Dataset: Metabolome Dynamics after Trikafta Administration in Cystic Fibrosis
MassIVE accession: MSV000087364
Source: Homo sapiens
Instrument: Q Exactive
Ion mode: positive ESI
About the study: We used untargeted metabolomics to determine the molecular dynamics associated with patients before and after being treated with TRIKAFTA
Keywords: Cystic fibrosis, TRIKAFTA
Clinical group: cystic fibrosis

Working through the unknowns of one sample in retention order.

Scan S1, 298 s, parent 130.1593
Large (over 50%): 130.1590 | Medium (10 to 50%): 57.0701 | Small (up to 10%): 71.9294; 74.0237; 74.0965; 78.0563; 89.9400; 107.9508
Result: The ion is C8H20N+.

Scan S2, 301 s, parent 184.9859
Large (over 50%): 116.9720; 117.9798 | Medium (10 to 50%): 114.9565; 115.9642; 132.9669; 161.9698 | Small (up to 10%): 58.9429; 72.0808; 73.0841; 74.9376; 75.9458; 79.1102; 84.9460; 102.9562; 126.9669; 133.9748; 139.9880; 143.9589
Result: Reads as inorganic or metal-containing ion. Confidence 0.80.

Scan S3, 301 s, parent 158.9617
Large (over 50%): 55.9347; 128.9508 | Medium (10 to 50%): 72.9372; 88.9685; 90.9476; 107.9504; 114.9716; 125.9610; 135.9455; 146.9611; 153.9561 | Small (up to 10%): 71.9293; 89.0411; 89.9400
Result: Reads as inorganic or metal-containing ion. Confidence 0.80.

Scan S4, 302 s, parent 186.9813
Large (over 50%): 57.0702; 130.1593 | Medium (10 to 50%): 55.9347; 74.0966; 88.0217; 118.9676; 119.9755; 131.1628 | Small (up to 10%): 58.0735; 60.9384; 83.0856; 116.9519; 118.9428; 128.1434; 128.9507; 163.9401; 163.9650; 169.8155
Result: Reads as inorganic or metal-containing ion. A better scan would help confirm this. Confidence 0.78.

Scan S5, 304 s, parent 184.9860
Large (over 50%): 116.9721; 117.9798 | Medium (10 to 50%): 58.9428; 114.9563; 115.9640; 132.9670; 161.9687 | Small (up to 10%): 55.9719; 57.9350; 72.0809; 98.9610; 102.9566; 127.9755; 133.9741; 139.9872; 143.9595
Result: Reads as inorganic or metal-containing ion. Confidence 0.80.

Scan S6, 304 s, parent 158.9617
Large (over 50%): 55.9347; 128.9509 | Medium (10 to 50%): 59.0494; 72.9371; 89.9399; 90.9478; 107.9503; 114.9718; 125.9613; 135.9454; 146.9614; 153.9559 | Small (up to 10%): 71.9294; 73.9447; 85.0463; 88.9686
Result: Reads as inorganic or metal-containing ion. Confidence 0.80.

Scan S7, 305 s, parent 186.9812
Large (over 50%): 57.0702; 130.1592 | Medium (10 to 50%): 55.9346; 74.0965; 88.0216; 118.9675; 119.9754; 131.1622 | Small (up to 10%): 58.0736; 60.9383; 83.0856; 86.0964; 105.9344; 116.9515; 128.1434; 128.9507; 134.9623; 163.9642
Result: Reads as inorganic or metal-containing ion. A better scan would help confirm this. Confidence 0.78.

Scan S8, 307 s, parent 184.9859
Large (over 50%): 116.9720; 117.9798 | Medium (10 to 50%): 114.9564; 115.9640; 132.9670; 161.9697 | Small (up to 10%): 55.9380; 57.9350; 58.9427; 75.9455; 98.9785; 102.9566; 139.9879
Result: Reads as inorganic or metal-containing ion. Confidence 0.80.

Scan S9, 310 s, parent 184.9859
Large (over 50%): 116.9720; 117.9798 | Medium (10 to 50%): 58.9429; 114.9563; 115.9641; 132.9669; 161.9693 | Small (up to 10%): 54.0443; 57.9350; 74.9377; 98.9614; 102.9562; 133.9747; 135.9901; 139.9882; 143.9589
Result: Reads as inorganic or metal-containing ion. Confidence 0.80.

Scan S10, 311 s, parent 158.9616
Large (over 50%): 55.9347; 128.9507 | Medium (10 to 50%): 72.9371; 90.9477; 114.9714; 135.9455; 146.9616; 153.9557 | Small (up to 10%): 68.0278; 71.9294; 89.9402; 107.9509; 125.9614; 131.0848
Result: Reads as inorganic or metal-containing ion. Confidence 0.80.

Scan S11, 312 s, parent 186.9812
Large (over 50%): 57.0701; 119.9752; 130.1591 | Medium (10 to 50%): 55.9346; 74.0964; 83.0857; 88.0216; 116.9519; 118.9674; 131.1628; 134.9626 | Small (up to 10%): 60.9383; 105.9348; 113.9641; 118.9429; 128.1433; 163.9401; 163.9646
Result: Reads as inorganic or metal-containing ion. A better scan would help confirm this. Confidence 0.78.

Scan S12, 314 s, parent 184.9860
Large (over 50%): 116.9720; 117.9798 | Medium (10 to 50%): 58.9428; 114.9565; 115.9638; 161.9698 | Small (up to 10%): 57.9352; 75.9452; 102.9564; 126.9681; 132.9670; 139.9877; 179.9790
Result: Reads as inorganic or metal-containing ion. Confidence 0.80.

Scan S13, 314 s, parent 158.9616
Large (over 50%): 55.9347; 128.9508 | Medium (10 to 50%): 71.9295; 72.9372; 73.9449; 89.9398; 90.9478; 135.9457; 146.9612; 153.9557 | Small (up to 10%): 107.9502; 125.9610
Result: Reads as inorganic or metal-containing ion. Confidence 0.80.

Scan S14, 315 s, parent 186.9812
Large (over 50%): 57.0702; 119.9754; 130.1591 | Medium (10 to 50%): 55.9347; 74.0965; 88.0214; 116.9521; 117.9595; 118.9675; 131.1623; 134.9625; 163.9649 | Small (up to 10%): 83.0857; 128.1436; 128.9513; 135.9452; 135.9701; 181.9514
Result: Reads as inorganic or metal-containing ion. A better scan would help confirm this. Confidence 0.78.

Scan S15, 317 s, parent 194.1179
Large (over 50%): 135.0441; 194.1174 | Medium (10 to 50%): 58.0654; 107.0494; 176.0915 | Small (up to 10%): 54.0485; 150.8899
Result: [M]+ of C11H16NO2; best candidate, uncertain: (4-carboxyphenyl)methyl-trimethylazanium, C[N+](C)(C)Cc1ccc(C(=O)O)cc1. Confidence 0.57.
Chance of each structure for C11H16NO2 [M]+: 57% (4-carboxyphenyl)methyl-trimethylazanium, C[N+](C)(C)Cc1ccc(C(=O)O)cc1 | 6% (3-carboxyphenyl)methyl-trimethylazanium, C[N+](C)(C)Cc1cccc(C(=O)O)c1 | 37% other
Assigned peaks: 194.1174: C11H16NO2+ precursor | 135.0441: C8H7O2+ loss of C3H9N | 107.0494: C7H7O+ loss of C4H9NO | 58.0654: C3H8N+
